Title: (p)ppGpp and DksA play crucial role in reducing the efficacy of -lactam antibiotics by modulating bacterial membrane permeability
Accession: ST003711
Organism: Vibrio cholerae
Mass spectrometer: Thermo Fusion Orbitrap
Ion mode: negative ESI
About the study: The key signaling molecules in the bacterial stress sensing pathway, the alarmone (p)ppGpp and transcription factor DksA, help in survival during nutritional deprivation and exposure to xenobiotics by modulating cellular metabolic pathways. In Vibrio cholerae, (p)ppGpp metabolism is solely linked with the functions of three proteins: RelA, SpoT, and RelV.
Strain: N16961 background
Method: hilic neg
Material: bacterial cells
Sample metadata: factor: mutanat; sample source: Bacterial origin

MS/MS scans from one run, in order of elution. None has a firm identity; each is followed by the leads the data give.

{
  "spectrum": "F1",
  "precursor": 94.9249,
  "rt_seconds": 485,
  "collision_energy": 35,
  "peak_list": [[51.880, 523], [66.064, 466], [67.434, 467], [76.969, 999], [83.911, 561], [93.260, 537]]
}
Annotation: Reads as inorganic or metal-containing ion. This scan alone may not settle the call. (p = 0.78)

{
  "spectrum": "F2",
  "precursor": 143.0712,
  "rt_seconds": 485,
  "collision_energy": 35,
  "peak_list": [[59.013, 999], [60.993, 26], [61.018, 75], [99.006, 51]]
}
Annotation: Ion C7H11O3-, likely [M-H]- of C7H12O3; structure open. (p = 0.77) The spectrum may be mixed.

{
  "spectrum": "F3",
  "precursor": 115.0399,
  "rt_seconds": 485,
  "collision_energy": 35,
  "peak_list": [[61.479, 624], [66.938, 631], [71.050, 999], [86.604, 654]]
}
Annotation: Mass differences fit CO2 to 71.050. Composition C5H7O3-; not identified further. This scan alone may not settle the call. The spectrum may be mixed.

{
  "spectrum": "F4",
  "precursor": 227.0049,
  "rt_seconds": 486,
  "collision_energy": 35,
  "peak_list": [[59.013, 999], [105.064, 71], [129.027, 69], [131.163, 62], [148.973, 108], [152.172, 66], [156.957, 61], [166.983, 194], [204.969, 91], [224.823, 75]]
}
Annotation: Ranked ion formulas (unconfirmed): C6H11O5S2-, score 0.31. The spectrum may be mixed.

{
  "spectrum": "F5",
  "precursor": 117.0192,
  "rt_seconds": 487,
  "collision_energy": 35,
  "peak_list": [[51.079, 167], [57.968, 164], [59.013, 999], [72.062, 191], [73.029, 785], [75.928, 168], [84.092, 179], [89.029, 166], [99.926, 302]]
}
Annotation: Mass differences fit CO2 to 73.029. Composition C4H5O4-; not identified further. This scan alone may not settle the call. (p = 0.97) The spectrum may be mixed.

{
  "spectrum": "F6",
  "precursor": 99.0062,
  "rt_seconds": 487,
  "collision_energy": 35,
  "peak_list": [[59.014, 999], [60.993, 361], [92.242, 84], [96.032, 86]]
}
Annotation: Likely salt cluster ion: C2H4O3Na-. This scan alone may not settle the call. (p = 0.95)

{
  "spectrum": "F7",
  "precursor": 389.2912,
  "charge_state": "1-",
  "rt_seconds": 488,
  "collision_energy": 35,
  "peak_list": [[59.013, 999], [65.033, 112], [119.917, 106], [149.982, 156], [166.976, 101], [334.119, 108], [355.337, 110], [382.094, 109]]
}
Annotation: Best ion formula, uncertain: C21H41O6-. (p = 0.72)

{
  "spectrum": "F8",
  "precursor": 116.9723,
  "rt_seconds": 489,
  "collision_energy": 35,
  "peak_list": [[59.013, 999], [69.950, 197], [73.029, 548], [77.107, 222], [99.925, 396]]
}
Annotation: No confident match or formula.

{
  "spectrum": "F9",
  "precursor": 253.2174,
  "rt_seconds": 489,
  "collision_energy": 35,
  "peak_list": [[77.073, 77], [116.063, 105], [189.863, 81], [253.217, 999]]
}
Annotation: Best ion formula, uncertain: C16H29O2-.

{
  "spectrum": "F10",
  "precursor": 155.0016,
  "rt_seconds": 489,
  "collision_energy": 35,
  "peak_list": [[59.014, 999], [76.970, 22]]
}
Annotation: Best ion formula, uncertain: C3H7O5S-. The call may need more than this one scan. (p = 0.80).
Structure candidates for C3H8O5S [M-H]-, most likely first: LLQ, O=S(=O)(O)CC(O)CO (0.45) | 2,2-dihydroxypropane-1-sulfonic acid, CC(O)(O)CS(=O)(=O)O (0.03) | none of these (0.52)

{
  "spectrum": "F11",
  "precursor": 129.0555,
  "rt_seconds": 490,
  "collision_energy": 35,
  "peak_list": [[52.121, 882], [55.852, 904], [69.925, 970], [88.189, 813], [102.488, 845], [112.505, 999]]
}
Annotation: Composition C6H9O3-; not identified further. This scan alone may not settle the call. Some main peaks are unassigned, so the spectrum may be mixed.

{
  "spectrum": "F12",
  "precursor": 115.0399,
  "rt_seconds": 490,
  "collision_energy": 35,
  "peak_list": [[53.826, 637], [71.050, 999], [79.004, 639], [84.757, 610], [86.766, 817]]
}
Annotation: Mass differences fit CO2 to 71.050. Composition C5H7O3-; not identified further. This scan alone may not settle the call. Some main peaks are unassigned, so the spectrum may be mixed. The spectrum may be mixed.

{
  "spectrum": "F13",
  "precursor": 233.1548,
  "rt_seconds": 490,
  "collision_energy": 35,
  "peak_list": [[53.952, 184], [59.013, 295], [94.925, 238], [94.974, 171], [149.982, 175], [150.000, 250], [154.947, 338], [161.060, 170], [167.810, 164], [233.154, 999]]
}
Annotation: Best ion formula, uncertain: C15H21O2-. This scan alone may not settle the call. Some main peaks are unassigned, so the spectrum may be mixed.

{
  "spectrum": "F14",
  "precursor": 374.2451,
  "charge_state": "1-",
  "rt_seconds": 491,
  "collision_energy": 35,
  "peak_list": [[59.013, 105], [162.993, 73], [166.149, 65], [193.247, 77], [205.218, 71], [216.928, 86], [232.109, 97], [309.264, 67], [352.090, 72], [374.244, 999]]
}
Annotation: Best ion formula, uncertain: C21H32N3O3-. Another ion of the same compound would help confirm this.

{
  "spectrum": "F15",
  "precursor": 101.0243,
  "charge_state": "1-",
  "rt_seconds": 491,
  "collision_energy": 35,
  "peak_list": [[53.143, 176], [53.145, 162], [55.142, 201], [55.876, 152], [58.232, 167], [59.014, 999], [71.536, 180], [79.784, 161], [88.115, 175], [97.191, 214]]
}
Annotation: Mass differences fit C2H2O to 59.014. Composition C4H5O3-; not identified further. This scan alone may not settle the call. Some main peaks are unassigned, so the spectrum may be mixed.

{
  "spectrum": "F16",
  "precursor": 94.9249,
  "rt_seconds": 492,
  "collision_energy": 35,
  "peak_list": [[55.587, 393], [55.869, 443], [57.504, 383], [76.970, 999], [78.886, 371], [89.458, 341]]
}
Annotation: Reads as inorganic or metal-containing ion. This scan alone may not settle the call. (p = 0.78)

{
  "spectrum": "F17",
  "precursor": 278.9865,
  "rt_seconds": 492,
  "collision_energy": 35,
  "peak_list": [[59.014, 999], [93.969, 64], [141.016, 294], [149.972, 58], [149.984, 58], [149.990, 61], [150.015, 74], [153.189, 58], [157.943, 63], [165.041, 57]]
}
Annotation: Likely salt cluster ion: C4H10O9PNa2-. (p = 0.97) The spectrum may be mixed.

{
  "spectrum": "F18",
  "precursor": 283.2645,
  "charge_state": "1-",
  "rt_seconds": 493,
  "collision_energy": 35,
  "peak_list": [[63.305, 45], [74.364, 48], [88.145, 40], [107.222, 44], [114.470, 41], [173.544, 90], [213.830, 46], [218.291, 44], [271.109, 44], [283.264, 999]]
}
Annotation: Composition C18H35O2-; not identified further. This scan alone may not settle the call.

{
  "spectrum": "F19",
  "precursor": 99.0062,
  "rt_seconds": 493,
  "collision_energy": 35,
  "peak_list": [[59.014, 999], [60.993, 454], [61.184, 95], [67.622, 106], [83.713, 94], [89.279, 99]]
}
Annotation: Likely salt cluster ion: C2H4O3Na-. This scan alone may not settle the call. (p = 0.95)

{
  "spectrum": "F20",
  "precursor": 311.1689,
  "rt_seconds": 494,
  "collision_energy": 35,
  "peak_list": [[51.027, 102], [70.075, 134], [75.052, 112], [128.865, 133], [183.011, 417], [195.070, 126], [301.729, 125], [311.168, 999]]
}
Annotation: [M-H]- of C17H28O3S; a weak lead is C11-LAS, CCCCCCC(CCCC)c1ccc(S(=O)(=O)O)cc1 or something close to it.

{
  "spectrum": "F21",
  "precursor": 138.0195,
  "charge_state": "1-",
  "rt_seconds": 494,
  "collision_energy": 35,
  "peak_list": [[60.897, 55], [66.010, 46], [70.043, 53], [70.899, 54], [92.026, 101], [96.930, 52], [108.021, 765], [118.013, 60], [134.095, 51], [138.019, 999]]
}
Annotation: Ion C6H4NO3-, likely [M-H]- of C6H5NO3; structure open.

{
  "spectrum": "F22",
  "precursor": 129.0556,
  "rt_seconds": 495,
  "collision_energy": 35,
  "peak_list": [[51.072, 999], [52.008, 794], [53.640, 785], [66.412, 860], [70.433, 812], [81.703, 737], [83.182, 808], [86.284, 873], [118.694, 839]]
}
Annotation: Best ion formula, uncertain: C6H9O3-. This scan alone may not settle the call. Some main peaks are unassigned, so the spectrum may be mixed.

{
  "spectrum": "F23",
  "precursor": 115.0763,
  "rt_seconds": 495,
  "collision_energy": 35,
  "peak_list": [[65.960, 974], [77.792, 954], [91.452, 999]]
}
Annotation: Best ion formula, uncertain: C6H11O2-. This scan alone may not settle the call. Some main peaks are unassigned, so the spectrum may be mixed. The spectrum may be mixed.

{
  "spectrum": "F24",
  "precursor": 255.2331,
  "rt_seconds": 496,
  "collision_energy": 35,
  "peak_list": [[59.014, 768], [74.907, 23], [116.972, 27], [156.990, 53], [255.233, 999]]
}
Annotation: Ion C16H31O2-, likely [M-H]- of C16H32O2; structure open. (p = 0.79).
Structure candidates for C16H32O2 [M-H]-, most likely first: Palmitic acid, CCCCCCCCCCCCCCCC(=O)O (0.35) | Tetradecyl acetate, CCCCCCCCCCCCCCOC(C)=O (0.11) | none of these (0.54)

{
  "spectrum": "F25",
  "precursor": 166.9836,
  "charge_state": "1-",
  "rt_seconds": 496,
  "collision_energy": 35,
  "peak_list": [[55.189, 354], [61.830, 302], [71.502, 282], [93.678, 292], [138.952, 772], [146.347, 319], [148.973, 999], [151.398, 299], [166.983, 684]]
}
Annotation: Reads as inorganic or metal-containing ion. This scan alone may not settle the call. (p = 0.78)

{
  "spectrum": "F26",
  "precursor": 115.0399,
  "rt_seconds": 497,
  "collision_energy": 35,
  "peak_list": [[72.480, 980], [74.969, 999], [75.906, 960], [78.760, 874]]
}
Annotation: Best ion formula, uncertain: C5H7O3-. This scan alone may not settle the call. Some main peaks are unassigned, so the spectrum may be mixed. The spectrum may be mixed.

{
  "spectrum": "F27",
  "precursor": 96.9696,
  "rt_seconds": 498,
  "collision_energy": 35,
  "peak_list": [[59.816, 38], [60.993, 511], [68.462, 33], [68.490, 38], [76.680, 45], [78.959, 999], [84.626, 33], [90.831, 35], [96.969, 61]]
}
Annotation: Mass differences fit H2O to 78.959, HCl to 60.993. Ion CH2ClO3-, likely [M-H]- of CH3ClO3; structure open. This scan alone may not settle the call. (p = 0.77).
Structure candidates, most likely first: chloromethanetriol, OC(O)(O)Cl as [M-H]- (0.32) | Carbonic acid, O=C(O)O as [M+Cl]- (0.06) | none of these (0.62)

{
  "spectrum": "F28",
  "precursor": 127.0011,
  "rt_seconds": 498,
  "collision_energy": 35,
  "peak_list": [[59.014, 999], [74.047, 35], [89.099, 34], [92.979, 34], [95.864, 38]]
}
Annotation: Best ion formula, uncertain: C3H4NaO4-. Another ion of the same compound would help confirm this. (p = 0.82)

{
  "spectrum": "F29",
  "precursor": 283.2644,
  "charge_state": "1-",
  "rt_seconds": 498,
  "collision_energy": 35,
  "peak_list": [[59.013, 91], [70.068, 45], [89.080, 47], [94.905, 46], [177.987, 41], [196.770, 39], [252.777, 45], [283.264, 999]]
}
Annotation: Composition C18H35O2-; not identified further.

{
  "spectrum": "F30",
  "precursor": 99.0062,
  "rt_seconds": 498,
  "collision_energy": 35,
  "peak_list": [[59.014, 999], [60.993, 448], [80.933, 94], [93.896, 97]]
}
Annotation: Likely salt cluster ion: C2H4O3Na-. This scan alone may not settle the call. (p = 0.95)

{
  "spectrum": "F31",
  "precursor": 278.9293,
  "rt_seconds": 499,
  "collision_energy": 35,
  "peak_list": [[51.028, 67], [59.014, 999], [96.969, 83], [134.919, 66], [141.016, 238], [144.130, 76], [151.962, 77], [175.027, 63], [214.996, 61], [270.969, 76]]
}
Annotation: Likely salt cluster ion: C4H6O8ClNaK-. (p = 0.97)

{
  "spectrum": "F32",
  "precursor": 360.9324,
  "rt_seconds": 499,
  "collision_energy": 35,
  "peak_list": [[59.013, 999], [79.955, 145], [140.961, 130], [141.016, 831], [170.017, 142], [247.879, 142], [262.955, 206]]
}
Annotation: Mass differences fit H3PO4 to 262.955.

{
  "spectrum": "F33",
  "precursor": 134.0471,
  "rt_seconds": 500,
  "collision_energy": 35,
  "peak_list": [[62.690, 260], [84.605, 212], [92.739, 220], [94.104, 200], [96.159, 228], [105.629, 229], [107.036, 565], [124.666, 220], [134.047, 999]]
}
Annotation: Mass differences fit HCN to 107.036. Composition C5H4N5-; not identified further. This scan alone may not settle the call. Some main peaks are unassigned, so the spectrum may be mixed.

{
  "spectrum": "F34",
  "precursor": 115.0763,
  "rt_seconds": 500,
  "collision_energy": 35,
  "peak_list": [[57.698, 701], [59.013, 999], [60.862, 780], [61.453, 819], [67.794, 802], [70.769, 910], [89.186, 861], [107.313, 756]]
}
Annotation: Mass differences fit C4H8 to 59.013. Composition C6H11O2-; not identified further. This scan alone may not settle the call. Some main peaks are unassigned, so the spectrum may be mixed. The spectrum may be mixed.
